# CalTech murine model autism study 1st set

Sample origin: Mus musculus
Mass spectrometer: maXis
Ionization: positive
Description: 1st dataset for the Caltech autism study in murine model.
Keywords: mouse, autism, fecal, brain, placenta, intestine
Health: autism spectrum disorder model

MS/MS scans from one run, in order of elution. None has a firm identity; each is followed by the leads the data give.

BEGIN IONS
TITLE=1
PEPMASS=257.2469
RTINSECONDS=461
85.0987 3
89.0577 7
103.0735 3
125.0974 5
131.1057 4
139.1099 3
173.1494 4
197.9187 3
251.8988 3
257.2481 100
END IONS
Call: Composition C16H33O2+; not identified further. Possibly formed in the source.

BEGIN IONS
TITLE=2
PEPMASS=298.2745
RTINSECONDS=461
81.0726 17
85.1020 9
95.0854 16 C7H11+
123.1172 7 C9H15+
239.2338 34
251.9115 8
257.2468 100 C16H33O2+
258.2462 16
275.2541 46
276.2619 7
END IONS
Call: Ion formula probably C18H36NO2+. This scan alone may not settle the call. (p = 0.89)

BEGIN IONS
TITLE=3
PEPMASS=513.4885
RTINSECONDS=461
85.1013 10 C6H13+
95.0850 10 C7H11+
117.0908 8 C6H13O2+
123.1175 7
239.2359 100 C16H31O+
240.2413 11
241.2419 5
257.2480 70
258.2509 13
275.2551 34 C16H35O3+
END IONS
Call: Ion formula probably C32H65O4+. This scan alone may not settle the call. (p = 0.87)

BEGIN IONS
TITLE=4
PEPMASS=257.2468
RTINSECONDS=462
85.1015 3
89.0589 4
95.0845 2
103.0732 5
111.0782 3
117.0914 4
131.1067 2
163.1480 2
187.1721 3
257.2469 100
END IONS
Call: Composition C16H33O2+; not identified further. Possibly formed in the source.

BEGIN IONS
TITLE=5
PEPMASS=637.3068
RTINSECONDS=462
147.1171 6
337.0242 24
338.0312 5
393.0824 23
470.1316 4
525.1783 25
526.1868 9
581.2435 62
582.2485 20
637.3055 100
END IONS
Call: Losses from the precursor: C4H8 to 581.2435. By mass alone: 147.1171 C11H15+.

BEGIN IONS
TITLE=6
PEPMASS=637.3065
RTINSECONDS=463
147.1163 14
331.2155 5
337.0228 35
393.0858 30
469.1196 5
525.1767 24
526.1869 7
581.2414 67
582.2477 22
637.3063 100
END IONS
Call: Losses from the precursor: C4H8 to 581.2414. By mass alone: 147.1163 C11H15+.

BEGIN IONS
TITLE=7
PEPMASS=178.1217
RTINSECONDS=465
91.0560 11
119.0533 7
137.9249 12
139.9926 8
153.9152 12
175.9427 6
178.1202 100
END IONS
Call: Ion formula probably C11H16NO+.

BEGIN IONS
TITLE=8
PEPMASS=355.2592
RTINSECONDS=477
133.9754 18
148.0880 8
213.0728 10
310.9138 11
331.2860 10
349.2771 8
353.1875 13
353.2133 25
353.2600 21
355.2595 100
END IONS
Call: Composition C22H36NaO2+; not identified further. This ion alone may not settle the call.

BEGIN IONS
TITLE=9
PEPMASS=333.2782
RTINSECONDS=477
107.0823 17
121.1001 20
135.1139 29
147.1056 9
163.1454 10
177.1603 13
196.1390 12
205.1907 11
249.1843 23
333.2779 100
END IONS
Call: Composition C22H37O2+; not identified further.

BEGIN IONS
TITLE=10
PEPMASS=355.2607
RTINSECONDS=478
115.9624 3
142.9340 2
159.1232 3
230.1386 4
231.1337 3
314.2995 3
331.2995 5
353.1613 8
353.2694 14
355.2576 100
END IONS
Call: Composition C22H36NaO2+; not identified further. This ion alone may not settle the call.

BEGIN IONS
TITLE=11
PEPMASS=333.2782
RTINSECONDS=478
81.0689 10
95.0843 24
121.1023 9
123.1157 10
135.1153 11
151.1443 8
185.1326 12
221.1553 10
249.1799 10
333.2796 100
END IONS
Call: Composition C22H37O2+; not identified further.

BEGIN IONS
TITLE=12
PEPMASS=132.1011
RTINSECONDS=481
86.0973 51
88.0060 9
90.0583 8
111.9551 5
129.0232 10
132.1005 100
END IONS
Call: Composition C6H14NO2+; not identified further. This scan alone may not settle the call.

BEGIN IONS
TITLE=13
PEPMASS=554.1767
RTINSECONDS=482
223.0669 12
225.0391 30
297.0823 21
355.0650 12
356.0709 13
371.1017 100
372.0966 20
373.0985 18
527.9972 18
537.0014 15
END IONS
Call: Reads as siloxane background ion. This scan alone may not settle the call. (p = 0.93)

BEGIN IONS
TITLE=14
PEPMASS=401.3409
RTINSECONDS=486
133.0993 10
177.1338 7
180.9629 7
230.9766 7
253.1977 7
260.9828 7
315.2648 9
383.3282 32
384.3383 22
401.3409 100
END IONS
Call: Ion C27H45O2+, likely [M+H]+ of C27H44O2; structure open.

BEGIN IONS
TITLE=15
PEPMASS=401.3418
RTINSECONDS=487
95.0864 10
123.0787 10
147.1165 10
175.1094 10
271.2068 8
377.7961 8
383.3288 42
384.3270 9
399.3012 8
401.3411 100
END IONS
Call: Composition C27H45O2+; not identified further.

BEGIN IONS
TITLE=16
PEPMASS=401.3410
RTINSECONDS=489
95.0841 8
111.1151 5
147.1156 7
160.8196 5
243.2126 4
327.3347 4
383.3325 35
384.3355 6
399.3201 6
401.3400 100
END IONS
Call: Composition C27H45O2+; not identified further.

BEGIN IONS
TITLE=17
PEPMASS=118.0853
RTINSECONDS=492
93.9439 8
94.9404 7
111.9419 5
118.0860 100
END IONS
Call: Ion formula probably C5H12NO2+.

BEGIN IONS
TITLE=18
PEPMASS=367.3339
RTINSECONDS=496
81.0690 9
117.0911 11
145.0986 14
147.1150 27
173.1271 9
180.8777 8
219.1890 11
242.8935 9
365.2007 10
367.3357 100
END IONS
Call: Ion formula probably C27H43+. This scan alone may not settle the call.

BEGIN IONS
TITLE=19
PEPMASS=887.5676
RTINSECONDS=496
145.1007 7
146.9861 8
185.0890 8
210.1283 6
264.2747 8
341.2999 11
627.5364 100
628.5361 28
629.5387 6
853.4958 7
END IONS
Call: Ion formula probably C47H84O13P+. This scan alone may not settle the call.

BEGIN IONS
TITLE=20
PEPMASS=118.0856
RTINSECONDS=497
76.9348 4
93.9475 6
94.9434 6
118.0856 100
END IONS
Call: Ion formula probably C5H12NO2+.

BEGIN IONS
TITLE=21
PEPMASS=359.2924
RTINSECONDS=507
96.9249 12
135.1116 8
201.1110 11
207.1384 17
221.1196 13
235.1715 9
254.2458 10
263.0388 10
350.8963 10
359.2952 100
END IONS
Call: Ion formula probably C24H39O2+. This scan alone may not settle the call.

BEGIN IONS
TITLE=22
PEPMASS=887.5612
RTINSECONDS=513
145.1032 6
341.3036 13 C21H41O3+
463.8233 7
583.3259 7
584.3442 7
605.5624 6
627.5323 100 C41H71O4+
628.4514 8
628.5367 71 C41H72O4+•
629.5380 16
END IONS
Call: Probably PI 38:4, C47H83O13P, as [M+H]+. (p = 0.80)

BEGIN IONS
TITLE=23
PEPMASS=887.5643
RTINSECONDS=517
269.2241 5 C20H29+
301.6755 5
341.3007 23
626.5428 4
627.4775 10 C36H67O8+
627.5330 100 C41H71O4+
628.5435 42 C41H72O4+•
628.6497 5
629.5472 10
870.0287 5
END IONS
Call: Probably PI 38:4, C47H83O13P, as [M+H]+. (p = 0.75)

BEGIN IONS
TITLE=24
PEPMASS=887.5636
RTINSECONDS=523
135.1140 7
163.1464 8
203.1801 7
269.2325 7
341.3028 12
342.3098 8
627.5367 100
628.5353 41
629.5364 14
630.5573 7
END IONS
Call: Ion formula probably C47H84O13P+. This scan alone may not settle the call.

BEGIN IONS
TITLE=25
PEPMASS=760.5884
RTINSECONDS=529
104.1065 3
124.9993 3
184.0727 100 C5H15NO4P+
185.0777 5
239.2493 2
496.3375 3
577.5232 5
579.5549 3
756.5338 2
760.5833 29 precursor
END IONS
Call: A weak lead: PC 34:1, C42H82NO8P, [M+H]+. This scan alone may not settle the call. (p = 0.60)

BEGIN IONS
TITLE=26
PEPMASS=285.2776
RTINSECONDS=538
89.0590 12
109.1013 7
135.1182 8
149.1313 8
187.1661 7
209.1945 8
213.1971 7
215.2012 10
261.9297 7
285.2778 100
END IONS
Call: Composition C18H37O2+; not identified further.

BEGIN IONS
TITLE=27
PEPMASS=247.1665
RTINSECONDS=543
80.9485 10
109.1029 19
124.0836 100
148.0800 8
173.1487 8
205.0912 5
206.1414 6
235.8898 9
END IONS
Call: Ion formula probably C12H19N6+. This scan alone may not settle the call. Some main peaks are unassigned, so the spectrum may be mixed.

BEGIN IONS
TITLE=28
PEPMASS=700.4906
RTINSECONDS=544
124.9974 5
144.9738 4
146.9787 4
184.0719 100 C5H15NO4P+
185.0731 5
370.2350 4
377.0522 4
698.4652 5
698.5758 4
700.4925 58 precursor
END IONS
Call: Probably PC 30:3, C38H70NO8P, as [M+H]+. (p = 0.87)

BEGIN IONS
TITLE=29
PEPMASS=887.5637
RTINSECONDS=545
184.0723 7
189.1663 7
306.9802 5
341.3047 18 C21H41O3+
627.5331 100 C41H71O4+
628.5403 35 C41H72O4+•
629.5420 12
630.5412 5
883.5781 5
884.5117 6
END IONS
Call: Probably PI 38:4, C47H83O13P, as [M+H]+. (p = 0.84)

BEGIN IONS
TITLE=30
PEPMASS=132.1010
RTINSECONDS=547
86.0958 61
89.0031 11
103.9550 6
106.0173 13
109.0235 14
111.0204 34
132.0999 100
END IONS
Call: Composition C6H14NO2+; not identified further. This scan alone may not settle the call.

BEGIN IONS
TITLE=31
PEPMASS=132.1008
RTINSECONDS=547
86.0953 100 C5H12N+
87.1012 11
100.9133 5
111.0225 19
112.0156 12
118.9660 8
121.9655 7
123.9519 8
132.1017 52 precursor
END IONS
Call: Tentatively Leucine, CC(C)CC(N)C(=O)O or a related isomer (C6H13NO2, [M+H]+). Class: Carboxylic acids and derivatives. This scan alone may not settle the call. (p = 0.56).
Possible structures for C6H13NO2 [M+H]+ (probability): Leucine, CC(C)CC(N)C(=O)O: 56%; Isoleucine, CCC(C)C(N)C(=O)O: 7%; not listed: 37%

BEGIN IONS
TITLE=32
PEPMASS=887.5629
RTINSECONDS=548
81.0664 3
109.1012 3
155.0614 4
157.0998 4
297.2363 5
341.3053 27 C21H41O3+
627.5302 100 C41H71O4+
628.5364 27
629.5364 16
662.7999 3
END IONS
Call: Ion C47H84O13P+, likely [M+H]+ of C47H83O13P; structure open. Class: Glycerophospholipids. (p = 0.75)

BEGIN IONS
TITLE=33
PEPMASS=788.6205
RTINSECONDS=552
124.9941 4
184.0721 100 C5H15NO4P+
185.0781 6
352.2795 4
605.5490 32 C39H73O4+
606.5603 10 C42H72NO+
607.5549 3
785.5983 6
786.6081 9
788.6178 26 precursor
END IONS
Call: Ion C44H87NO8P+, likely [M+H]+ of C44H86NO8P; structure open. Class: Glycerophospholipids. (p = 0.91)

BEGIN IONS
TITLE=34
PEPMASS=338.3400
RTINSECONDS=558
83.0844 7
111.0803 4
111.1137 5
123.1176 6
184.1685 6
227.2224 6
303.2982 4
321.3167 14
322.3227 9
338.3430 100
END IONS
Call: By mass alone: 111.0803 C7H11O+, 83.0844 C6H11+.
